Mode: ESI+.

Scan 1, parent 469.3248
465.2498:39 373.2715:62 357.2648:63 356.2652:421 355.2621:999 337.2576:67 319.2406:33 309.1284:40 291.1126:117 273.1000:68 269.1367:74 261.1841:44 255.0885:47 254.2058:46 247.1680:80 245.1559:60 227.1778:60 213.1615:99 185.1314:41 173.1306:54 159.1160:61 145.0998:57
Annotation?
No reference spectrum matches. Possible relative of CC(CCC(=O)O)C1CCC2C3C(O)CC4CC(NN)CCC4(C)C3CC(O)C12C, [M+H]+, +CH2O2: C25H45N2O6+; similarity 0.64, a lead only. Formula: undetermined. Low-mass fragments fit 159.1160 C12H15+. Retention time: 0.5 min.

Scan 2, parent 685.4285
651.4006:32 432.2820:43 431.2778:242 375.2801:22 373.2725:68[C24H37O3+] 356.2673:75 355.2617:143 279.1530:79 278.1452:134 277.1414:999[C14H22NaO4+]
What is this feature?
Tentative composition C38H62NaO9+. Retention time: 0.7 min.

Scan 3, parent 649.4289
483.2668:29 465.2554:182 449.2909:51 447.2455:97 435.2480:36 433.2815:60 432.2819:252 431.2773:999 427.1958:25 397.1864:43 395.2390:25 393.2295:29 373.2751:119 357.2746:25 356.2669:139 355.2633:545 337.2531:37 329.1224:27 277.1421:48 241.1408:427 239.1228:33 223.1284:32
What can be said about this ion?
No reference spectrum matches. Formula: undetermined. Retention time: 0.7 min.

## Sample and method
Acquired on: maXis
Sample metadata: run type: standard; material: synthetic acyl ester mixture with fatty acid C20:2; method: LC-MS/MS, maXis Q-ToF, positive mode
Title: Synthetic mixtures of acyl esters
